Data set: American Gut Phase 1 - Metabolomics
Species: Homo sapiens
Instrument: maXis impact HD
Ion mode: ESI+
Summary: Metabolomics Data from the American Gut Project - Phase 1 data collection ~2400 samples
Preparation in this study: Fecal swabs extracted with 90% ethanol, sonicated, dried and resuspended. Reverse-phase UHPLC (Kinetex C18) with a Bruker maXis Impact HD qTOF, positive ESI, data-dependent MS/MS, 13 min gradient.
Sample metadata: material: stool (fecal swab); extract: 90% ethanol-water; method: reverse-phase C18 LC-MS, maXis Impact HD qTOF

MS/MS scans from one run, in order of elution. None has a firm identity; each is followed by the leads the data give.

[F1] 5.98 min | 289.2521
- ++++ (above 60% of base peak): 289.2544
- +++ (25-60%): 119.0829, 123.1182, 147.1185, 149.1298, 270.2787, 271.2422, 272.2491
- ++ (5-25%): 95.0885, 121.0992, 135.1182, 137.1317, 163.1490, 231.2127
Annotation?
Precursor loses H2O to 271.2422. By mass alone: 137.1317 C10H17+.

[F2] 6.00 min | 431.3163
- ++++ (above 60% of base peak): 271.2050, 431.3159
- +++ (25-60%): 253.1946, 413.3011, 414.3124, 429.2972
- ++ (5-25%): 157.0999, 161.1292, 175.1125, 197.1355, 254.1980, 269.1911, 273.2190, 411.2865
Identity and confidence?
Composition C27H43O4+; not identified further. A better scan would help confirm this.

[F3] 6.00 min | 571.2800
- ++++ (above 60% of base peak): 486.1917 [C29H28NO6+]
- +++ (25-60%): 487.1971
- ++ (5-25%): 133.0870, 192.1030, 201.0554, 255.0642 [C15H11O4+], 310.1424 [C19H20NO3+], 338.1341, 373.1070 [C23H17O5+], 458.1892 [C32H26O3+•], 486.1499, 488.1965, 569.3530, 571.2776 [precursor]
Identity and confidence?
Tentatively O=C(C1C=CC(c2ccc3c(c2)OCO3)C(C=Cc2ccc3c(c2)OCO3)C1C(=O)N1CCCCC1)N1CCCCC1 or a related isomer (C34H38N2O6, [M+H]+). Class: Benzodioxoles. A better scan would help confirm this.
Structure candidates for C34H38N2O6 [M+H]+, most likely first: 26% O=C(C1C=CC(c2ccc3c(c2)OCO3)C(C=Cc2ccc3c(c2)OCO3)C1C(=O)N1CCCCC1)N1CCCCC1 | 12% O=C(C1C=CC(c2ccc3c(c2)OCO3)C(C(=O)N2CCCCC2)C1C=Cc1ccc2c(c1)OCO2)N1CCCCC1 | 5% Pipercyclobutanamide A(rel), O=C(C=CC1C(C=Cc2ccc3c(c2)OCO3)C(C(=O)N2CCCCC2)C1c1ccc2c(c1)OCO2)N1CCCCC1 | 4% O=C(C=CC1C(c2ccc3c(c2)OCO3)C=CC(C(=O)N2CCCCC2)C1c1ccc2c(c1)OCO2)N1CCCCC1 | 3% O=C(C1C(C=Cc2ccc3c(c2)OCO3)C(C=Cc2ccc3c(c2)OCO3)C1C(=O)N1CCCCC1)N1CCCCC1 | 50% something else

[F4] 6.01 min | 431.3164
- ++++ (above 60% of base peak): 271.2058 [C19H27O+], 413.3038 [C27H41O3+], 431.3142 [precursor]
- +++ (25-60%): 253.1931, 395.2944 [C27H39O2+]
- ++ (5-25%): 133.1008 [C10H13+], 147.1173 [C11H15+], 157.0996, 173.1320 [C13H17+], 254.1957, 269.1914, 272.2111, 414.3112 [C27H42O3+•], 429.2965
Identity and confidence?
Composition C27H43O4+; not identified further. A better scan would help confirm this.

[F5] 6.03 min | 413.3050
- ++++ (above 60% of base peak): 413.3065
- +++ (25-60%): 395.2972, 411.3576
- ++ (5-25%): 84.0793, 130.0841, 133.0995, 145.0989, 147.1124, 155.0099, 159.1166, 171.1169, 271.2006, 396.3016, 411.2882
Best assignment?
By mass alone: 171.1169 C13H15+, 159.1166 C12H15+, 147.1124 C6H15N2O2+.

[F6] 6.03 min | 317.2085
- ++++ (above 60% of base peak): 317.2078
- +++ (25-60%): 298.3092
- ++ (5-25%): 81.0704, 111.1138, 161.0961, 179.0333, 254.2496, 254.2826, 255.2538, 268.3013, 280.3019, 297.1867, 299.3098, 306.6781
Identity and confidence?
Composition C18H30NaO3+; not identified further. Another ion of the same compound would help confirm this.

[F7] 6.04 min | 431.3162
- ++++ (above 60% of base peak): 413.3042 [C27H41O3+]
- +++ (25-60%): 271.2045 [C19H27O+], 395.2958, 414.3074
- ++ (5-25%): 131.0862 [C10H11+], 145.1019 [C11H13+], 159.1152, 161.1307, 213.1637 [C16H21+], 253.1957 [C19H25+], 254.1981, 377.2836 [C27H37O+], 396.2961, 431.3137 [precursor]
Annotation?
Composition C27H43O4+; not identified further. A better scan would help confirm this.

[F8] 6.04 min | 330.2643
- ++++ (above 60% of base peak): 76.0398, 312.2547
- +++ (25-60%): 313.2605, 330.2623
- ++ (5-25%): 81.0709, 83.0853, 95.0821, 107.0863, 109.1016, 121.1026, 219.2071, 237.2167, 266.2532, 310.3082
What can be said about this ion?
Ion formula probably C18H36NO4+. A better scan would help confirm this.

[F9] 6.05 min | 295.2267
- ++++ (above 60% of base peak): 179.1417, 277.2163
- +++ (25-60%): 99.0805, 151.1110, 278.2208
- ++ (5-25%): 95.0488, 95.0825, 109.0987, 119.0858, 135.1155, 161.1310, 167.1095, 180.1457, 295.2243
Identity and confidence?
Composition C18H31O3+; not identified further. A better scan would help confirm this.

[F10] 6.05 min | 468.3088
- ++++ (above 60% of base peak): 327.2893 [C20H39O3+]
- +++ (25-60%): 468.3083 [precursor]
- ++ (5-25%): 296.2953 [C19H38NO+], 328.2944, 407.2574, 450.2987 [C22H45NO6P+], 451.2989
- + (below 5%): 155.0104, 173.0216, 198.0546, 216.0629, 253.2515, 297.3030, 329.2932
Identity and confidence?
Composition C22H47NO7P+; not identified further. Class: Glycerophospholipids.

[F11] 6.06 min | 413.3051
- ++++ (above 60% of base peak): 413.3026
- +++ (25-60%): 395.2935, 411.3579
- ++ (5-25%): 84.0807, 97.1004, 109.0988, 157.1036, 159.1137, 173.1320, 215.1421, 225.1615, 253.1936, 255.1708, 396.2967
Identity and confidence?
Precursor loses H2O to 395.2935. By mass alone: 173.1320 C13H17+, 97.1004 C7H13+, 84.0807 C5H10N+. Often a marker: 84.0807 (lysine or pipecolate immonium); isomers are possible.

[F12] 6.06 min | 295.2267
- ++++ (above 60% of base peak): 277.2155 [C18H29O2+]
- +++ (25-60%): 99.0801 [C6H11O+], 179.1445, 278.2192
- ++ (5-25%): 81.0702 [C6H9+], 107.0859 [C8H11+], 121.1026, 135.1146, 137.0961 [C9H13O+], 151.1112 [C10H15O+], 161.1340, 185.1335, 241.1915, 295.2271 [precursor]
What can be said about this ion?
Composition C18H31O3+; not identified further. A better scan would help confirm this.

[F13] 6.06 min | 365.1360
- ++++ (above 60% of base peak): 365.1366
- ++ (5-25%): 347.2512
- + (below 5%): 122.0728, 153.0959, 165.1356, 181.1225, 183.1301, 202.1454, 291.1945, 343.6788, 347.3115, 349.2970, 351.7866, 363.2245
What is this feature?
Ion formula probably C20H22NaO5+. A better scan would help confirm this.

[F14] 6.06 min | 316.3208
- ++++ (above 60% of base peak): 298.3095 [C19H40NO+], 316.3197 [precursor]
- ++ (5-25%): 81.0707 [C6H9+], 95.0855 [C7H11+], 254.2548, 268.2990 [C18H38N+], 280.2941, 296.2927, 297.1925, 299.3098, 314.3011
- + (below 5%): 85.1033, 201.0881, 297.2990
Best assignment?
Likely formula C19H41NO2 ([M+H]+, ion C19H42NO2+).

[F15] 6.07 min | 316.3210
- ++++ (above 60% of base peak): 298.3107 [C19H40NO+], 316.3207 [precursor]
- +++ (25-60%): 268.3015
- ++ (5-25%): 83.0855 [C6H11+], 109.1020 [C8H13+], 269.3017, 280.3012, 298.2722, 299.3139
- + (below 5%): 81.0673, 95.0848 [C7H11+], 254.2491, 296.2990, 314.3067
Identity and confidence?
Likely formula C19H41NO2 ([M+H]+, ion C19H42NO2+).

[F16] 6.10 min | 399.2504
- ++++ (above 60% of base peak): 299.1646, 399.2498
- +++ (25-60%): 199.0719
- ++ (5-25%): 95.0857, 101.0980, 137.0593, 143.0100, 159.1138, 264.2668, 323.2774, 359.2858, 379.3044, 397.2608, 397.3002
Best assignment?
Ion formula probably C18H40O7P+.

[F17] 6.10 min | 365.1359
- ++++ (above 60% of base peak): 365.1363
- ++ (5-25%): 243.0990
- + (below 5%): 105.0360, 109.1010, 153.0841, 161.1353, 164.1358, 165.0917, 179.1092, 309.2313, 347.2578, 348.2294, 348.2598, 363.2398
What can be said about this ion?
Ion formula probably C20H22NaO5+. A better scan would help confirm this.

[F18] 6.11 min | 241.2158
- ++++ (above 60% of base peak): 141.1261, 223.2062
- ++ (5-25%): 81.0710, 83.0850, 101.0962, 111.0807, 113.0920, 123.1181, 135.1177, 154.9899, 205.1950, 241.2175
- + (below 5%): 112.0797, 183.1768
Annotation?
Composition C15H29O2+; not identified further. Another ion of the same compound would help confirm this.

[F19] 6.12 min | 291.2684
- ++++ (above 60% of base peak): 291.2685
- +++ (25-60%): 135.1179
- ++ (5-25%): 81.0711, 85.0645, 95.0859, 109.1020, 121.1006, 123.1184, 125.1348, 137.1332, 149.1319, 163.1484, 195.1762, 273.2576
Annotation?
Composition C20H35O+; not identified further.

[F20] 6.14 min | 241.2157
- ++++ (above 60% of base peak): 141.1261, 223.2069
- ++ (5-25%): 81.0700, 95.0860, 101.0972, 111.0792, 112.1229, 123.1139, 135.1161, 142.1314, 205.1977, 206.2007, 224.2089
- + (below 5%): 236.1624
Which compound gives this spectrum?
Composition C15H29O2+; not identified further. Another ion of the same compound would help confirm this.

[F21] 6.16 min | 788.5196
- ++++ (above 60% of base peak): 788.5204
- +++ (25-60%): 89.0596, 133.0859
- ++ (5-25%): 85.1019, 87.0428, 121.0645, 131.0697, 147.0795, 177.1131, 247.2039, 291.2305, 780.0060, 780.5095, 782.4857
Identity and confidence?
By mass alone: 133.0859 C6H13O3+, 121.0645 C8H9O+, 89.0596 C4H9O2+. Often a marker: 133.0859 (polyethylene glycol unit), 89.0596 (polyethylene glycol unit); isomers are possible.

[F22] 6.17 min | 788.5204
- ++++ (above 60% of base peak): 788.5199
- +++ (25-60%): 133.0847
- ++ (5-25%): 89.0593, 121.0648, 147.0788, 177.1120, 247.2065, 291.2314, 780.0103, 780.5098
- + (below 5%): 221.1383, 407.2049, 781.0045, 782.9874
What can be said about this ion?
By mass alone: 121.0648 C8H9O+, 89.0593 C4H9O2+. Often a marker: 89.0593 (polyethylene glycol unit); isomers are possible.

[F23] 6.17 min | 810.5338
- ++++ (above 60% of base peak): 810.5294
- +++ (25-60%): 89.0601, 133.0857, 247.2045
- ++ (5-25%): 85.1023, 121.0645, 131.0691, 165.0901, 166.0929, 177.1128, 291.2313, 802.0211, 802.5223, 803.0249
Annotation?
By mass alone: 133.0857 C6H13O3+, 121.0645 C8H9O+, 89.0601 C4H9O2+. Often a marker: 133.0857 (polyethylene glycol unit), 89.0601 (polyethylene glycol unit); isomers are possible.

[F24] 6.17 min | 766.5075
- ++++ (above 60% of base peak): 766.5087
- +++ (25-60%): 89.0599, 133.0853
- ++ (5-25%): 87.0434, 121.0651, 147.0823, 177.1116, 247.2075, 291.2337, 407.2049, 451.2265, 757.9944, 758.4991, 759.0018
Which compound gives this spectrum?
By mass alone: 121.0651 C8H9O+, 89.0599 C4H9O2+, 87.0434 C4H7O2+. Often a marker: 89.0599 (polyethylene glycol unit); isomers are possible.

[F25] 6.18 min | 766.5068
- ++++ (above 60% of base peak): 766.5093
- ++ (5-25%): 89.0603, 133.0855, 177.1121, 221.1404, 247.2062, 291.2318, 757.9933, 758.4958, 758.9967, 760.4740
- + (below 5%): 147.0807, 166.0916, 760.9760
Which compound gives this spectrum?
By mass alone: 89.0603 C4H9O2+. Often a marker: 89.0603 (polyethylene glycol unit); isomers are possible.

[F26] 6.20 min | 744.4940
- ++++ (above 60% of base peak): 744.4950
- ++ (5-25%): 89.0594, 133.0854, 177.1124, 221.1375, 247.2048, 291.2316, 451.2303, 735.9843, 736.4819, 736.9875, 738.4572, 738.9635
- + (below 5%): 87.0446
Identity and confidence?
By mass alone: 89.0594 C4H9O2+, 87.0446 C4H7O2+. Often a marker: 89.0594 (polyethylene glycol unit); isomers are possible.

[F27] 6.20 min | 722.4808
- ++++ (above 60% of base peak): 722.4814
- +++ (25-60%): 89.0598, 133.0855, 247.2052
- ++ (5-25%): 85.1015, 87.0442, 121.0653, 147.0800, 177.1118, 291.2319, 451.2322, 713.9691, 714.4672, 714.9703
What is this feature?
Candidate ion formulas, none certain: C40H68NO10+ (score 0.16, explains 64%). By mass alone: 121.0653 C8H9O+, 89.0598 C4H9O2+, 87.0442 C4H7O2+, 85.1015 C6H13+. Often a marker: 89.0598 (polyethylene glycol unit); isomers are possible.

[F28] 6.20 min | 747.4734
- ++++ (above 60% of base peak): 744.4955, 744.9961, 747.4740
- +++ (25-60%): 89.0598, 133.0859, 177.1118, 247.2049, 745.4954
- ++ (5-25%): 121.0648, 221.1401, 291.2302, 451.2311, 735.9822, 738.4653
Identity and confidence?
By mass alone: 133.0859 C6H13O3+, 121.0648 C8H9O+, 89.0598 C4H9O2+. Often a marker: 133.0859 (polyethylene glycol unit), 89.0598 (polyethylene glycol unit); isomers are possible.

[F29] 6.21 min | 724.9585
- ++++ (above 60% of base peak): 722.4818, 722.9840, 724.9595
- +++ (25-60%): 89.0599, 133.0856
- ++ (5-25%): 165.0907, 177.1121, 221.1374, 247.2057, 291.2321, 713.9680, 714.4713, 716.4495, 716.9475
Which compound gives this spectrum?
By mass alone: 133.0856 C6H13O3+, 89.0599 C4H9O2+. Often a marker: 133.0856 (polyethylene glycol unit), 89.0599 (polyethylene glycol unit); isomers are possible.
